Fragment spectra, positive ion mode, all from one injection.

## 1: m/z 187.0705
strong (>30%): 187.070 [precursor]
medium (5-30%): 142.072 102.055 [C4H8NO2+ loss of C3H3NO2] 97.076 [C5H9N2+ loss of C2H2O4] 83.060 [C4H7N2+] 70.064 [C4H8N+] 56.050 [C3H6N+]
weak (<5%): 169.060 [C7H9N2O3+ loss of H2O] 143.083 141.064 131.082 [C5H11N2O2+ loss of C2O2] 130.157 130.045 113.071 [C5H9N2O+ loss of C2H2O3] 88.039 [C3H6NO2+ loss of C4H5NO2] 87.089 85.075 [C4H9N2+] 74.059 [C3H8NO+] 72.044 [C3H6NO+] 68.049 [C4H6N+] 58.067
Annotation?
Ion formula C7H11N2O4+; adduct and structure open. Retention time: 34.1 min.

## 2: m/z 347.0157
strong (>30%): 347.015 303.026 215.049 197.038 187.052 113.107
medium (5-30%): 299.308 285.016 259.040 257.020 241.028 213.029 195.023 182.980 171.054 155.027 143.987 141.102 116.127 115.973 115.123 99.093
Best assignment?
Losses from the precursor: CO2 to 303.026. By mass alone: 141.102 C7H13N2O+, 115.123 C6H15N2+, 113.107 C6H13N2+. Tentative formulas, best first: C9H14N2NaO7P2+ (score 0.08, explains 77%). Retention time: 34.1 min.

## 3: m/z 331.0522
strong (>30%): 331.054 [precursor] 251.034 223.033 [C4H12KN2O6+] 198.007 182.013 170.089 163.050 [C8H7N2O2+] 155.070 [C8H11O3+] 142.013 [C5H4NO4+] 138.020 137.036 [C6H10KO+] 127.999 121.027 115.073 75.044 [C3H7O2+] 71.087 57.033 [C3H5O+]
medium (5-30%): 285.032 244.130 158.007 75.078
Annotation?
[M+K]+ of C10H16N2O8, probably EDTA, O=C(O)CN(CCN(CC(=O)O)CC(=O)O)CC(=O)O. This ion alone may not settle the call. Retention time: 34.4 min.

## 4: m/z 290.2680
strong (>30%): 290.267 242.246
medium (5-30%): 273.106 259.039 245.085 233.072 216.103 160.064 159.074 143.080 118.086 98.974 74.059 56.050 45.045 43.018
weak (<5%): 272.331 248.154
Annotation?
Best ion formula, uncertain: C16H36NO3+. A better scan would help confirm this. Retention time: 33.2 min.

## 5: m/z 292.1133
strong (>30%): 160.060 [C6H10NO4+] 159.076 [C6H11N2O3+] 132.065 [C5H10NO3+] 130.049 [C5H8NO3+]
medium (5-30%): 247.094 114.055 [C5H8NO2+] 102.055 [C4H8NO2+] 88.040 [C3H6NO2+] 86.060 [C4H8NO+] 60.044 [C2H6NO+] 44.050 [C2H6N+]
weak (<5%): 74.060 [C3H8NO+]
What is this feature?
[M+H]+ of C10H17N3O7; best candidate, uncertain: NC(=O)CN(CCN(CC(=O)O)CC(=O)O)CC(=O)O. Class: Carboxylic acids and derivatives. Retention time: 34.0 min.
Possible structures for C10H17N3O7 [M+H]+ (probability): NC(=O)CN(CCN(CC(=O)O)CC(=O)O)CC(=O)O: 0.51 | other: 0.49

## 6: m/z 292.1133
strong (>30%): 160.060 [C6H10NO4+] 159.076 [C6H11N2O3+] 132.065 [C5H10NO3+] 130.050 [C5H8NO3+]
medium (5-30%): 114.055 [C5H8NO2+] 102.054 88.040 [C3H6NO2+] 86.060 [C4H8NO+] 56.050 [C3H6N+]
weak (<5%): 247.089 189.084 74.059 [C3H8NO+] 60.045 [C2H6NO+]
Which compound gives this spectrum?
[M+H]+ of C10H17N3O7; best candidate, uncertain: NC(=O)CN(CCN(CC(=O)O)CC(=O)O)CC(=O)O. Class: Carboxylic acids and derivatives. Retention time: 34.6 min.
Possible structures for C10H17N3O7 [M+H]+ (probability): NC(=O)CN(CCN(CC(=O)O)CC(=O)O)CC(=O)O: 0.51 | other: 0.49

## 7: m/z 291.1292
strong (>30%): 160.060 [C6H10NO4+] 159.076 [C6H11N2O3+] 132.065 [C5H10NO3+] 130.050 [C5H8NO3+]
medium (5-30%): 247.089 246.104 217.079 158.091 131.082 [C5H11N2O2+] 129.065 [C5H9N2O2+] 114.054 [C5H8NO2+] 102.055 [C4H8NO2+] 88.038 [C3H6NO2+] 86.059 [C4H8NO+] 84.081 [C5H10N+] 74.060 [C3H8NO+] 56.050 [C3H6N+]
weak (<5%): 225.120 122.081 115.084 87.053 60.044
Annotation?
[M+H]+ of C10H18N4O6; a weak lead is NC(=O)CN(CCN(CC(=O)O)CC(=O)O)CC(N)=O or something close to it. Retention time: 33.7 min.
Possible structures for C10H18N4O6 [M+H]+ (probability): NC(=O)CN(CCN(CC(=O)O)CC(=O)O)CC(N)=O: 0.32 | NC(=O)CN(CCN(CC(N)=O)CC(=O)O)CC(=O)O: 0.15 | NC(=O)CN(CCN(CNC=O)CC(=O)O)COC=O: 0.04 | other: 0.49

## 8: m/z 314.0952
strong (>30%): 314.094 [precursor]
medium (5-30%): 257.075 256.089 [C8H15N3NaO5+ loss of C2H2O2] 182.042 [C6H9NNaO4+]
weak (<5%): 239.060 225.084 [C8H14N2NaO4+ loss of C2H3NO3] 212.095 211.068 [C7H12N2NaO4+] 181.092 181.057 [C6H10N2NaO3+] 154.010 137.105 [C6H14N2Na+] 136.035 124.035 123.028 115.085 109.039 [C5H5N2O+] 98.021 [C2H5NNaO2+] 84.045 80.047 [C3H7NNa+] 72.080 [C4H10N+] 70.066 [C4H8N+]
Identity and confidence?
[M+Na]+ of C10H17N3O7; best candidate, uncertain: NC(=O)CN(CCN(CC(=O)O)CC(=O)O)CC(=O)O. Retention time: 34.6 min.
Possible structures for C10H17N3O7 [M+Na]+ (probability): NC(=O)CN(CCN(CC(=O)O)CC(=O)O)CC(=O)O: 0.52 | O=C(O)CNC(=O)CNCCN(CC(=O)O)CC(=O)O (in silico): 0.04 | other: 0.44

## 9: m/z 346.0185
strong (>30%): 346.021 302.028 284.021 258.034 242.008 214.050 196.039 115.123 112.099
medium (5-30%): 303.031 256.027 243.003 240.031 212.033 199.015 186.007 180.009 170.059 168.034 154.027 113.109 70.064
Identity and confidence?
Likely metal adduct ion. Retention time: 34.0 min.

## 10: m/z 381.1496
strong (>30%): 160.059 [C6H10NO4+] 70.065 [C4H8N+]
medium (5-30%): 381.153 [precursor] 335.144 [C13H23N2O8+ loss of CH2O2] 291.153 [C12H23N2O6+ loss of C2H2O4] 178.106 [C7H16NO4+] 152.098 134.117 [C6H16NO2+] 132.064 [C5H10NO3+] 114.093 114.054 72.082
weak (<5%): 222.095 203.165 176.092 90.090 84.077 45.044
What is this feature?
[M+H]+ of C14H24N2O10; best candidate, uncertain: EGTA, O=C(O)CN(CCOCCOCCN(CC(=O)O)CC(=O)O)CC(=O)O. Class: Carboxylic acids and derivatives. Retention time: 34.3 min.
Possible structures for C14H24N2O10 [M+H]+ (probability): EGTA, O=C(O)CN(CCOCCOCCN(CC(=O)O)CC(=O)O)CC(=O)O: 0.53 | CCN(CC(=O)O)C(OCCOC(C(=O)O)N(CC)CC(=O)O)C(=O)O: 0.05 | CC(OCCN(CC(=O)O)CC(=O)O)OCCN(CC(=O)O)CC(=O)O: 0.05 | C=C(OO)N(CCOCCOCCN(CC(=O)O)CC(=O)O)C(=C)OO: 0.03 | O=C(O)CN(CCN(CC(=O)OCCO)CC(=O)OCCO)CC(=O)O: 0.03 | other: 0.31

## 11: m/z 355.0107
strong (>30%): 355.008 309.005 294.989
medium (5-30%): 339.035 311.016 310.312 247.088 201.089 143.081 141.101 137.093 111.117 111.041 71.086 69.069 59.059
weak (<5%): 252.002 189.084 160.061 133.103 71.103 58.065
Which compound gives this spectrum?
Losses from the precursor: CH2O2 to 309.005, C2H4O2 to 294.989. By mass alone: 143.081 C6H11N2O2+, 111.117 C8H15+, 71.086 C5H11+, 69.069 C5H9+, 59.059 C2H7N2+, 58.065 C3H8N+. Tentative formulas, best first: C14H16BrN2O2S+ (score 0.23, explains 66%). Retention time: 34.4 min.

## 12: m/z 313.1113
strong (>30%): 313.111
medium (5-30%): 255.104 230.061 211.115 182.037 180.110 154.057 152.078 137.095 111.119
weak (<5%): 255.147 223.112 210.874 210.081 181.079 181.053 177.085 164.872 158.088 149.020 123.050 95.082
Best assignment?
C10H18N4NaO6+; most likely C10H18N4O6 as [M+Na]+. No structure assigned. Retention time: 33.3 min.

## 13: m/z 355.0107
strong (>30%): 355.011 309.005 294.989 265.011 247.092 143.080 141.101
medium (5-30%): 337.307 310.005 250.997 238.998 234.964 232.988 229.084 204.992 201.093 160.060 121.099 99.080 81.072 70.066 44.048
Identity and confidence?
Losses from the precursor: CH2O2 to 309.005, C2H4O2 to 294.989. By mass alone: 70.066 C4H8N+, 44.048 C2H6N+. Retention time: 33.8 min.

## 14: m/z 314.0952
strong (>30%): 314.095 [precursor]
medium (5-30%): 256.089 [C8H15N3NaO5+ loss of C2H2O2] 182.042 [C6H9NNaO4+] 181.059 [C6H10N2NaO3+] 137.106 [C6H14N2Na+]
weak (<5%): 271.089 [C9H16N2NaO6+ loss of HNCO] 257.076 [C10H13N2O6+ loss of H4NNaO] 252.096 [C9H15N3NaO4+ loss of CH2O3] 239.061 225.082 210.083 [C7H13N3NaO3+] 198.086 166.084 [C7H13NNaO2+] 156.025 154.009 138.052 [C5H9NNaO2+] 136.038 [C7H6NO2+] 130.050 [C5H8NO3+] 124.039 [C6H6NO2+] 110.022 [C3H5NNaO2+] 109.036 72.081 [C4H10N+]
Identity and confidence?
[M+Na]+ of C10H17N3O7, probably NC(=O)CN(CCN(CC(=O)O)CC(=O)O)CC(=O)O. Retention time: 33.9 min.
Possible structures for C10H17N3O7 [M+Na]+ (probability): NC(=O)CN(CCN(CC(=O)O)CC(=O)O)CC(=O)O: 0.74 | other: 0.26

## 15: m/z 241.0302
strong (>30%): 123.119 100.966 97.076 [C5H9N2+] 83.086 [C6H11+] 74.023 [C2H4NO2+] 47.037
medium (5-30%): 149.106 120.008 74.084
Annotation?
Best ion formula, uncertain: C6H13N2O4S2+. Retention time: 33.3 min.

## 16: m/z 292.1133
strong (>30%): 160.060 [C6H10NO4+] 159.076 [C6H11N2O3+] 132.065 [C5H10NO3+]
medium (5-30%): 130.049 [C5H8NO3+] 114.054 [C5H8NO2+] 102.055 [C4H8NO2+] 88.039 [C3H6NO2+] 86.060 [C4H8NO+] 74.061 [C3H8NO+] 56.050 [C3H6N+]
weak (<5%): 247.092 60.045 [C2H6NO+]
What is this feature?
[M+H]+ of C10H17N3O7; best candidate, uncertain: NC(=O)CN(CCN(CC(=O)O)CC(=O)O)CC(=O)O. Class: Carboxylic acids and derivatives. Retention time: 33.5 min.
Possible structures for C10H17N3O7 [M+H]+ (probability): NC(=O)CN(CCN(CC(=O)O)CC(=O)O)CC(=O)O: 0.51 | other: 0.49

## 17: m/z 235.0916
strong (>30%): 132.064 [C5H10NO3+] 102.055 [C4H8NO2+] 56.050 [C3H6N+]
medium (5-30%): 189.086 [C7H13N2O4+ loss of CH2O2] 160.060 [C6H10NO4+ loss of C2H5NO2] 143.080 [C6H11N2O2+ loss of C2H4O4] 114.055 [C5H8NO2+] 88.040 [C3H6NO2+]
weak (<5%): 130.071 86.060 60.043
Which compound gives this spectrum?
[M+H]+ of C8H14N2O6; best candidate, uncertain: Ethylenediaminetriacetic acid, O=C(O)CNCCN(CC(=O)O)CC(=O)O. Class: Carboxylic acids and derivatives. Retention time: 34.2 min.
Possible structures for C8H14N2O6 [M+H]+ (probability): Ethylenediaminetriacetic acid, O=C(O)CNCCN(CC(=O)O)CC(=O)O: 0.50 | other: 0.50

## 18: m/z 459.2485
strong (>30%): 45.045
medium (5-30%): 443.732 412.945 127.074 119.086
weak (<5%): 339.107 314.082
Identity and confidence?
By mass alone: 119.086 C9H11+. Tentative formulas, best first: C26H36KN4O+ (score 0.56, explains 70%). If right, neutral C26H36N4O, [M+K]+. Retention time: 33.2 min.

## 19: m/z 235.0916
strong (>30%): 132.065 [C5H10NO3+] 102.055 [C4H8NO2+] 56.050 [C3H6N+]
medium (5-30%): 160.060 [C6H10NO4+ loss of C2H5NO2] 114.055 [C5H8NO2+] 74.061 [C3H8NO+]
weak (<5%): 189.085 [C7H13N2O4+ loss of CH2O2] 143.083 102.094 88.040 86.060
Which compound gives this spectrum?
[M+H]+ of C8H14N2O6; best candidate, uncertain: Ethylenediaminetriacetic acid, O=C(O)CNCCN(CC(=O)O)CC(=O)O. Class: Carboxylic acids and derivatives. Retention time: 33.6 min.
Possible structures for C8H14N2O6 [M+H]+ (probability): Ethylenediaminetriacetic acid, O=C(O)CNCCN(CC(=O)O)CC(=O)O: 0.50 | other: 0.50

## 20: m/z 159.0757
strong (>30%): 129.065 [C5H9N2O2+ loss of CH2O] 86.061 74.061 [C3H8NO+ loss of C3H3NO2] 56.050 [C3H6N+]
medium (5-30%): 159.079 132.065 [C5H10NO3+ loss of HCN] 130.049 [C5H8NO3+ loss of CH3N] 114.054 [C5H8NO2+ loss of CH3NO] 102.053 85.077 [C4H9N2+ loss of C2H2O3] 84.069 72.046 71.060 [C3H7N2+ loss of C3H4O3] 60.045 [C2H6NO+ loss of C4H5NO2] 45.034 [C2H5O+] 44.050 [C2H6N+] 42.034 [C2H4N+]
weak (<5%): 117.070 84.024 83.060 58.027 55.041
Annotation?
C6H11N2O3+; most likely C6H10N2O3 as [M+H]+. No structure assigned. Retention time: 34.3 min.

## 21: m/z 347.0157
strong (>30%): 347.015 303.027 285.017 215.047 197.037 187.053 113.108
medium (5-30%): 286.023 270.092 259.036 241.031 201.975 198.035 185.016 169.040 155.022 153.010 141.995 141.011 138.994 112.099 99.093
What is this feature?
Losses from the precursor: CO2 to 303.027. By mass alone: 113.108 C6H13N2+. Tentative formulas, best first: C9H14N2NaO7P2+ (score 0.12, explains 86%). Retention time: 33.4 min.

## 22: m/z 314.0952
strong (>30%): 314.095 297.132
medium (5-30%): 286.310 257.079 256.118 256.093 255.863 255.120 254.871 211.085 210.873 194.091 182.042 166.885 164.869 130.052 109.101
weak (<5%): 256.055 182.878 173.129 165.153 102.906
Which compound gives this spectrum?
Ion formula C10H17N3NaO7+; adduct and structure open. This ion alone may not settle the call. Retention time: 33.4 min.

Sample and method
Organism: Homo sapiens
Acquired on: 6545 Q-TOF LC/MS
Dataset: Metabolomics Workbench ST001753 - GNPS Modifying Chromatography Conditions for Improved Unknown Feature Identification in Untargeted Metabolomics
Keywords: GNPS
